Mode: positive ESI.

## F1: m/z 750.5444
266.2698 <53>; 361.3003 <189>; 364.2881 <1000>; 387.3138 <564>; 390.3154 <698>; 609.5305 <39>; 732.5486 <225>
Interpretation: Tentative composition C43H77NO7P+. This scan alone may not settle the call. RT 20.5 min.

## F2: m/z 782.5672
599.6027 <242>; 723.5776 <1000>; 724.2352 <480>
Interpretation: Tentative composition C42H82NNaO8P+. This scan alone may not settle the call. RT 20.5 min.

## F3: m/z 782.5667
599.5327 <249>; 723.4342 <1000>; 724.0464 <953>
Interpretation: The ion is C42H82NNaO8P+. This scan alone may not settle the call. Some main peaks are unassigned, so the spectrum may be mixed. RT 20.7 min.

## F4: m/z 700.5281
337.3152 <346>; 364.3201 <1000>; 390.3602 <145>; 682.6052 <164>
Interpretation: Tentative composition C39H75NO7P+. This scan alone may not settle the call. RT 20.7 min.

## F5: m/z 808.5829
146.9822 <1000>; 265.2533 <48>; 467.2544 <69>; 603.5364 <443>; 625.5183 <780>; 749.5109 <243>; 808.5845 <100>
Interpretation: The ion is C44H84NNaO8P+. Class: Glycerophospholipids. Estimated probability 0.95. RT 20.7 min.
Fragment ions: m/z 146.9822 C2H5NaO4P+; m/z 265.2533 C18H33O+; m/z 467.2544 C23H41NaO6P+; m/z 603.5364 C39H71O4+; m/z 749.5109 C41H75NaO8P+ (C3H9N lost); m/z 808.5845 C44H84NNaO8P+ precursor

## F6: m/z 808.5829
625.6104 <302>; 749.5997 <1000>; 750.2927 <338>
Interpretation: The ion is C44H84NNaO8P+. This scan alone may not settle the call. RT 20.7 min.

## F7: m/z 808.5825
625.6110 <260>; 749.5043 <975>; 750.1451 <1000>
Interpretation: The ion is C44H84NNaO8P+. This scan alone may not settle the call. RT 20.9 min.

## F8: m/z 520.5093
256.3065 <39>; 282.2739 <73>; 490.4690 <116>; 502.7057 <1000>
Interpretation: Tentative composition C34H66NO2+. Some main peaks are unassigned, so the spectrum may be mixed. RT 20.9 min.

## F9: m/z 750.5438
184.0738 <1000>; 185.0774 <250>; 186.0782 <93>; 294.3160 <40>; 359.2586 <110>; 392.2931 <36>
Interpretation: Tentative composition C43H77NO7P+. Class: Glycerophospholipids. Estimated probability 0.82. RT 20.9 min.
Fragment ions: m/z 184.0738 C5H15NO4P+; m/z 294.3160 C20H40N+; m/z 359.2586 C23H35O3+

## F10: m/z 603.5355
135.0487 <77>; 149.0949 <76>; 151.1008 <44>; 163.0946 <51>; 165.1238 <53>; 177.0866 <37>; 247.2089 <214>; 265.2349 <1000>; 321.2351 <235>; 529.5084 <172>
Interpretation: Tentative composition C39H71O4+. Some main peaks are unassigned, so the spectrum may be mixed. RT 21.1 min.

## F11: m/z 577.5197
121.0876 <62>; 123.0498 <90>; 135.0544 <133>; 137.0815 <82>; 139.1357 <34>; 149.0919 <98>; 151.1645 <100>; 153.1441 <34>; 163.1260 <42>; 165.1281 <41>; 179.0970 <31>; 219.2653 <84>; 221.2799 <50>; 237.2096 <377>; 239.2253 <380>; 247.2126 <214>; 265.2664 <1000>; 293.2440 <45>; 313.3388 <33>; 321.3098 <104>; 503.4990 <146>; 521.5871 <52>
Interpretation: The ion is C37H69O4+. This scan alone may not settle the call. Some main peaks are unassigned, so the spectrum may be mixed. RT 21.1 min.

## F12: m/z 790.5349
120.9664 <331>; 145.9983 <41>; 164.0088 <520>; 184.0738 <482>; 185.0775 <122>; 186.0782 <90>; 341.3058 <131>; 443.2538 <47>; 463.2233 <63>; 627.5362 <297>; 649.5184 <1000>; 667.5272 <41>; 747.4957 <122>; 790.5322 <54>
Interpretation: Tentative composition C43H78NNaO8P+. Class: Glycerophospholipids. This scan alone may not settle the call. Estimated probability 0.79. RT 21.3 min.
Fragment ions: m/z 145.9983 C2H6NNaO3P+; m/z 164.0088 C2H8NNaO4P+; m/z 341.3058 C21H41O3+; m/z 443.2538 C21H41NaO6P+; m/z 463.2233 C23H37NaO6P+; m/z 627.5362 C41H71O4+ (C2H7NNaO4P lost); m/z 747.4957 C41H73NaO8P+ (C2H5N lost); m/z 790.5322 C43H78NNaO8P+ precursor

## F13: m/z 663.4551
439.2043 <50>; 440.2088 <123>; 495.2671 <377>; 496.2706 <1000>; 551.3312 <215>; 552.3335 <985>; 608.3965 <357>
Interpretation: Likely Tris(2,4-di-tert-butylphenyl)phosphate, CC(C)(C)c1ccc(OP(=O)(Oc2ccc(C(C)(C)C)cc2C(C)(C)C)Oc2ccc(C(C)(C)C)cc2C(C)(C)C)c(C(C)(C)C)c1 (C42H63O4P, [M+H]+). RT 21.3 min.

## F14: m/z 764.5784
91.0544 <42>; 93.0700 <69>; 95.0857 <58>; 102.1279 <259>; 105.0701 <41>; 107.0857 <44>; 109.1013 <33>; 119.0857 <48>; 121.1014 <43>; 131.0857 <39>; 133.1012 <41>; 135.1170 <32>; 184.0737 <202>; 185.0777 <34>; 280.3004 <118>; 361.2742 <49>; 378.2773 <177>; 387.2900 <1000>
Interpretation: Fragments with one fitting formula: 102.1279 C6H16N+, 95.0857 C7H11+, 93.0700 C7H9+. Formula: undetermined. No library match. RT 21.3 min.

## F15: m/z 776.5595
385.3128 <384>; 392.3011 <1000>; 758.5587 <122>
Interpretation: Tentative composition C45H79NO7P+. RT 21.7 min.

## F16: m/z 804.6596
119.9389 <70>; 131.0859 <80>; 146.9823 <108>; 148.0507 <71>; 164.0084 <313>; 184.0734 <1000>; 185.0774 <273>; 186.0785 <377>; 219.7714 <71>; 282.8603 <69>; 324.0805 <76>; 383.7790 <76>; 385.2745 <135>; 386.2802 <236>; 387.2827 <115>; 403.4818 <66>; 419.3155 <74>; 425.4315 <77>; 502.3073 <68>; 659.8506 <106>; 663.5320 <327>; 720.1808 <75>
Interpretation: Fragments with one fitting formula: 131.0859 C10H11+. Formula: undetermined. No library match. RT 21.7 min.

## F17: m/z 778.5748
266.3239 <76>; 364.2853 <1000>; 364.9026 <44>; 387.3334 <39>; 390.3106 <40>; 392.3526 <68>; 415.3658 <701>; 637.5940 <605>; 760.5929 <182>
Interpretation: Tentative composition C45H81NO7P+. RT 21.8 min.
Fragment ions: m/z 364.2853 C22H38NO3+; m/z 392.3526 C25H46NO2+; m/z 637.5940 C44H77O2+ (CH4NO5P lost)

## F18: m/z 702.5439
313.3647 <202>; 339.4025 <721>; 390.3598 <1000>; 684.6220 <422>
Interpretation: Likely the lipid PE 34:0 (C39H78NO8P, [M+H-H2O]+). Some main peaks are unassigned, so the spectrum may be mixed. RT 21.8 min.

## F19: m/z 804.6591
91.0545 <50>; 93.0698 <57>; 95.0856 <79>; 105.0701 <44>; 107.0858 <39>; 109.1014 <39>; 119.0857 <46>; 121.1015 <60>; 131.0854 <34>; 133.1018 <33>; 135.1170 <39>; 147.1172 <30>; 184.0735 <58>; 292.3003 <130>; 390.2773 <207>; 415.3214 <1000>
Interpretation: Fragments with one fitting formula: 121.1015 C9H13+, 95.0856 C7H11+, 93.0698 C7H9+. Formula: undetermined. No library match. RT 21.8 min.

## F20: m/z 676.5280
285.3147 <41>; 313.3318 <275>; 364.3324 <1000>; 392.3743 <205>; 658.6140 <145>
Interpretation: Tentative composition C37H75NO7P+. This scan alone may not settle the call. RT 21.8 min.

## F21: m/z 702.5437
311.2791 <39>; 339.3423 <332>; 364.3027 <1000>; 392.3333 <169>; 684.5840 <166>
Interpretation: The ion is C39H77NO7P+. This scan alone may not settle the call. RT 22.0 min.

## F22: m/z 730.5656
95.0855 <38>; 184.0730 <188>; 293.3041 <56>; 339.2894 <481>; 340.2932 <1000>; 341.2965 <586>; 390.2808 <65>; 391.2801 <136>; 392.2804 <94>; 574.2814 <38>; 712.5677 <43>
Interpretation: Tentative composition C41H79NO7P+. The selected precursor is its M+2 isotope peak. Estimated probability 0.59. RT 22.0 min.

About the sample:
Sample origin: Homo sapiens
Instrument: LTQ Orbitrap Velos
Preparation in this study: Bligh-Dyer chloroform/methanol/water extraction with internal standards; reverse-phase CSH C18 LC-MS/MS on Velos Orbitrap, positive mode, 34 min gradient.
Sample metadata: treatment: viral protein NSP4 plasmid; time: 48 h; strain: HEK293T; material: cells
Dataset: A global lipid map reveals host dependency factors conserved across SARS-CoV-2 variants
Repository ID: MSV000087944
